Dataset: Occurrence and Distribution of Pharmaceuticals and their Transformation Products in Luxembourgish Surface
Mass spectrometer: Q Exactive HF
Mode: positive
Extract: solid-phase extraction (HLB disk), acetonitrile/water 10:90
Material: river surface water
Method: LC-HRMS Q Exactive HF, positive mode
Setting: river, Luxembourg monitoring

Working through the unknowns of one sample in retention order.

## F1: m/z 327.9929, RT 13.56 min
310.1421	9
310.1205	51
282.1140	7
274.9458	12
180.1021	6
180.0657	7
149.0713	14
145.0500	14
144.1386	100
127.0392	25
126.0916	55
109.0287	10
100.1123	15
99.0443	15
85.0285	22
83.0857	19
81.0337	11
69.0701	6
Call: Small ions: 127.0392 C6H7O3+, 126.0916 C7H12NO+, 109.0287 C6H5O2+, 100.1123 C6H14N+, 99.0443 C5H7O2+, 85.0285 C4H5O2+, 83.0857 C6H11+, 81.0337 C5H5O+, 69.0701 C5H9+. No formula scored well. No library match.

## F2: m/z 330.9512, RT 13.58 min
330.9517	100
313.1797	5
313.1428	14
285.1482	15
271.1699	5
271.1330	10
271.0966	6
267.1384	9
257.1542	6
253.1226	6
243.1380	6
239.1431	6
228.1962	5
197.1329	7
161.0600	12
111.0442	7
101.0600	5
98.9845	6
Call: The ion is C8H11Cl3NaO6+. This ion alone may not settle the call.

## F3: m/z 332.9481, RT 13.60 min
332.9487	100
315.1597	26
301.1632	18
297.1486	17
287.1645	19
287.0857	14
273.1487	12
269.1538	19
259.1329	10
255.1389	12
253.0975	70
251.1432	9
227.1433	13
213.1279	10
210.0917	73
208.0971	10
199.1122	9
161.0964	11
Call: No formula scored well. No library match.

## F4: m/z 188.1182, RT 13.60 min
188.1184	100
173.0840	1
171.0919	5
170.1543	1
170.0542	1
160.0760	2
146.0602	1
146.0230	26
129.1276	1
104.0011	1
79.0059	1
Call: Neutral losses: NH3 to 171.0919. Small ions: 171.0919 C11H11N2+. No formula scored well. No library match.

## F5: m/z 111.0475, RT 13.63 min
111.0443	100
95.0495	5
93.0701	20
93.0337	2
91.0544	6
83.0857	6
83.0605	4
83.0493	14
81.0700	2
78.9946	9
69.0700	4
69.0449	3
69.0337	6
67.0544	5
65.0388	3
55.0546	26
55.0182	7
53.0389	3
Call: No formula scored well. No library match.

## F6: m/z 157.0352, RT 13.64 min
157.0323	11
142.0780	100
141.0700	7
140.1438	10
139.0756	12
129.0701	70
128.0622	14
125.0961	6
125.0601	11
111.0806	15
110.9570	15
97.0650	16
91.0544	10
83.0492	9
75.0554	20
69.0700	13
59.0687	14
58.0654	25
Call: Ion formula probably C4H13O2S2+. This ion alone may not settle the call.

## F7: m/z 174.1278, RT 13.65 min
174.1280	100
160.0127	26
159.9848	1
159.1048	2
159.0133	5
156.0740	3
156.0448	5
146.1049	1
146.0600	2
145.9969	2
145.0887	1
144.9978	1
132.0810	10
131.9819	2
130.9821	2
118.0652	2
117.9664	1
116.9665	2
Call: The ion is C12H16N+. A better scan would help confirm this.

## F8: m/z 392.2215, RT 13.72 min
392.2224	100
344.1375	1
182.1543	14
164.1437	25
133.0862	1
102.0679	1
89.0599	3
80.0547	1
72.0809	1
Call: [M]+ of C25H30NO3, probably Trospium, O=C(OC1CC2CCC(C1)[N+]21CCCC1)C(O)(c1ccccc1)c1ccccc1. Class: Benzene and substituted derivatives.
Peak formulas, by exact mass: 164.1437 C11H18N+; 182.1543 C11H20NO+; 392.2224 C25H30NO3+ precursor
Chance of each structure for C25H30NO3 [M]+: 0.87 Trospium, O=C(OC1CC2CCC(C1)[N+]21CCCC1)C(O)(c1ccccc1)c1ccccc1; 0.13 other

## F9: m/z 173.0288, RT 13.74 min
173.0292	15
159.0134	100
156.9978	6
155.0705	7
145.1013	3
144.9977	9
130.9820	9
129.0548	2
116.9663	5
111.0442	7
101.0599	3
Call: Small ions: 111.0442 C6H7O2+. No formula scored well. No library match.

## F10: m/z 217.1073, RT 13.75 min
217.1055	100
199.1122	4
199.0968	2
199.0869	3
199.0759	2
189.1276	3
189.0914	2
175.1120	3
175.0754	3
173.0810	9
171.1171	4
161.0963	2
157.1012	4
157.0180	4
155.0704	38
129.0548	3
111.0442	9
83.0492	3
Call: Formula candidates: C10H17O5+ 0.79. If right, neutral C10H16O5, [M+H]+. If C10H17O5+: fragments: 199.0968 C10H15O4+, 173.0810 C8H13O4+, 155.0704 C8H11O3+, 129.0548 C6H9O3+, 111.0442 C6H7O2+, 83.0492 C5H7O+. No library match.

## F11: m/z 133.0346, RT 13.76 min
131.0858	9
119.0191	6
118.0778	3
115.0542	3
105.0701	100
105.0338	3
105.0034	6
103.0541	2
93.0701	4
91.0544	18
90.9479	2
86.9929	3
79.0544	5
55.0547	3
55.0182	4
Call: Reads as magnesium adduct ion (MgC3H9O4+). A better scan would help confirm this.

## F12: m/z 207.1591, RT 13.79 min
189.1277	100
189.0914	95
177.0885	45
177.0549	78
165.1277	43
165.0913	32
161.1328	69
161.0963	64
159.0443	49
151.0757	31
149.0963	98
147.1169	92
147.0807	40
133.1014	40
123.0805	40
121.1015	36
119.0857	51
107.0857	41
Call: Ion formula probably C10H23O4+. A better scan would help confirm this.

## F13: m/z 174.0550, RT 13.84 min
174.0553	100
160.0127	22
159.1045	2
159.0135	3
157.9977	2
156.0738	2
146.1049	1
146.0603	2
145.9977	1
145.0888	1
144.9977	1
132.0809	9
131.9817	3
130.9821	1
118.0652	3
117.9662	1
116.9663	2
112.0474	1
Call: Ion formula probably C10H8NO2+.

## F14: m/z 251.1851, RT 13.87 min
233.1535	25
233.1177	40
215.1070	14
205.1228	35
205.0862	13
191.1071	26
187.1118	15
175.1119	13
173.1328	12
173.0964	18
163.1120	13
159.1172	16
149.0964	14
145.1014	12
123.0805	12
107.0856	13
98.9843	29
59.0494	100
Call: Ion formula probably C12H27O5+.

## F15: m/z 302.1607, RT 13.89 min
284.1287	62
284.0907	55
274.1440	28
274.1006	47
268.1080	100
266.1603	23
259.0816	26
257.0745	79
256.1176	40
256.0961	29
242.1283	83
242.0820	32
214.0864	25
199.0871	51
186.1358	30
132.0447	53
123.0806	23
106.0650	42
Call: Small ions: 123.0806 C8H11O+, 106.0650 C7H8N+. No formula scored well. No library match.

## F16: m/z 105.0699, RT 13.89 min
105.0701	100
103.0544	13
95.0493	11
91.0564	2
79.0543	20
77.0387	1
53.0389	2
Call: The ion is C8H9+.

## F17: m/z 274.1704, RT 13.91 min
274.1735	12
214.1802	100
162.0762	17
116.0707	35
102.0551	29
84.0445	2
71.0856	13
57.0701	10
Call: Small ions: 71.0856 C5H11+, 57.0701 C4H9+. No formula scored well. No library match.

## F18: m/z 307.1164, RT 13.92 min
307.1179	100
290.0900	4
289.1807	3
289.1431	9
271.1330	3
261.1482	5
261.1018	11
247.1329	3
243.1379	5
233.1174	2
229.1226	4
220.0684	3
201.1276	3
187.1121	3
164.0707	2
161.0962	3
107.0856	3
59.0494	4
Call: Neutral losses: NH3 to 290.0900, C2H2O3 to 233.1174. Small ions: 107.0856 C8H11+, 59.0494 C3H7O+. No formula scored well. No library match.

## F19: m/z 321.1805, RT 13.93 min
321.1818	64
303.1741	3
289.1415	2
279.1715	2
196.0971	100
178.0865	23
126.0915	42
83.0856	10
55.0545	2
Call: Ion formula probably C17H25N2O4+.
Peak formulas, by exact mass: 83.0856 C6H11+; 126.0915 C7H12NO+ (loss of C10H13NO3); 178.0865 C10H12NO2+ (loss of C7H13NO2); 196.0971 C10H14NO3+ (loss of C7H11NO); 321.1818 C17H25N2O4+ precursor

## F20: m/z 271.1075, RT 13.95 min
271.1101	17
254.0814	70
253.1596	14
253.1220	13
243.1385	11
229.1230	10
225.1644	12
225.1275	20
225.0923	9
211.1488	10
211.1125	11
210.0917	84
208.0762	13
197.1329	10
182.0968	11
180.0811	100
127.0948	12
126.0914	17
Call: C15H15N2O3+; most likely C15H14N2O3 as [M+H]+. No structure assigned.
Peak formulas, by exact mass: 180.0811 C13H10N+ (loss of C2H5NO3); 182.0968 C13H12N+ (loss of C2H3NO3); 208.0762 C14H10NO+ (loss of CH5NO2); 210.0917 C14H12NO+ (loss of CH3NO2); 254.0814 C15H12NO3+ (loss of NH3); 271.1101 C15H15N2O3+ precursor
Chance of each structure for C15H14N2O3 [M+H]+: 0.37 10,11-Dihydro-10,11-dihydroxycarbamazepine, NC(=O)N1c2ccccc2C(O)C(O)c2ccccc21; 0.63 other

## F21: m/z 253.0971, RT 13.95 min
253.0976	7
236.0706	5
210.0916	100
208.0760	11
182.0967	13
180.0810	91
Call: Tentatively Oxcarbazepine, NC(=O)N1c2ccccc2CC(=O)c2ccccc21 (C15H12N2O2, [M+H]+). Class: Benzazepines.
Peak formulas, by exact mass: 180.0810 C13H10N+ (loss of C2H3NO2); 182.0967 C13H12N+ (loss of C2HNO2); 208.0760 C14H10NO+ (loss of CH3NO); 210.0916 C14H12NO+ (loss of HNCO); 236.0706 C15H10NO2+ (loss of NH3); 253.0976 C15H13N2O2+ precursor
Chance of each structure for C15H12N2O2 [M+H]+: 0.61 Oxcarbazepine, NC(=O)N1c2ccccc2CC(=O)c2ccccc21; 0.19 Carbamazepine-10,11-epoxide, NC(=O)N1c2ccccc2C2OC2c2ccccc21; 0.20 other

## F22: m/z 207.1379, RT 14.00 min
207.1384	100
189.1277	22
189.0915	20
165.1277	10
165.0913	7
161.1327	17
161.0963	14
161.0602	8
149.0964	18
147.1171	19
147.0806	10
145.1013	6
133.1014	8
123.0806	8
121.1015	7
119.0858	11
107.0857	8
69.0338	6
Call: C13H19O2+; most likely C13H18O2 as [M+H]+. No structure assigned.
Peak formulas, by exact mass: 69.0338 C4H5O+ (loss of C9H14O); 107.0857 C8H11+ (loss of C5H8O2); 119.0858 C9H11+ (loss of C4H8O2); 121.1015 C9H13+ (loss of C4H6O2); 123.0806 C8H11O+ (loss of C5H8O); 133.1014 C10H13+ (loss of C3H6O2); 145.1013 C11H13+ (loss of C2H6O2); 147.0806 C10H11O+ (loss of C3H8O); 147.1171 C11H15+ (loss of C2H4O2); 149.0964 C10H13O+ (loss of C3H6O); 161.0963 C11H13O+ (loss of C2H6O); 161.1327 C12H17+ (loss of CH2O2); 165.0913 C10H13O2+ (loss of C3H6); 165.1277 C11H17O+ (loss of C2H2O); 189.1277 C13H17O+ (loss of H2O); 207.1384 C13H19O2+ precursor
Chance of each structure for C13H18O2 [M+H]+: 0.07 4-Oxo-b-ionone, CC(=O)C=CC1=C(C)C(=O)CCC1(C)C; 0.06 CC1=CCC2(O1)C(C)=CC(=O)CC2(C)C; 0.05 3,5,5-trimethyl-4-[(E)-3-oxobut-1-enyl]cyclohex-3-en-1-one, CC(=O)C=CC1=C(C)CC(=O)CC1(C)C; 0.82 other

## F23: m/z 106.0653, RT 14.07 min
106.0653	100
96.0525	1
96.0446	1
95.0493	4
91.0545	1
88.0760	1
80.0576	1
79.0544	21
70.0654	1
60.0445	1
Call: The ion is C7H8N+. A better scan would help confirm this.
Peak formulas, by exact mass: 79.0544 C6H7+ (loss of HCN); 106.0653 C7H8N+ precursor

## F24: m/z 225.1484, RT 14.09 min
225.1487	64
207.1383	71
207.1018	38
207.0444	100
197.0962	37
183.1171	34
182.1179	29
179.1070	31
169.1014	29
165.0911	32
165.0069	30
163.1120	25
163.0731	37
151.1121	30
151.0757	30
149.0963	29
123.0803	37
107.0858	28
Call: The ion is C13H21O3+.
Peak formulas, by exact mass: 107.0858 C8H11+ (loss of C5H10O3); 123.0803 C8H11O+ (loss of C5H10O2); 149.0963 C10H13O+ (loss of C3H8O2); 151.0757 C9H11O2+ (loss of C4H10O); 151.1121 C10H15O+ (loss of C3H6O2); 163.1120 C11H15O+ (loss of C2H6O2); 165.0911 C10H13O2+ (loss of C3H8O); 179.1070 C11H15O2+ (loss of C2H6O); 207.1383 C13H19O2+ (loss of H2O); 225.1487 C13H21O3+ precursor

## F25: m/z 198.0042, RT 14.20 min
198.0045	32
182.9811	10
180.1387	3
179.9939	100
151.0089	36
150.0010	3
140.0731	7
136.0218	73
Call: C8H8NOS2+; most likely C8H7NOS2 as [M+H]+. No structure assigned. Class: Benzothiazoles.
Peak formulas, by exact mass: 136.0218 C7H6NS+ (loss of CH2OS); 151.0089 C7H5NOS+•; 179.9939 C8H6NS2+ (loss of H2O); 182.9811 C7H5NOS2+•; 198.0045 C8H8NOS2+ precursor
Chance of each structure for C8H7NOS2 [M+H]+: 0.21 2-methylsulfinyl-1,3-benzothiazole, CS(=O)c1nc2ccccc2s1 (in silico); 0.79 other
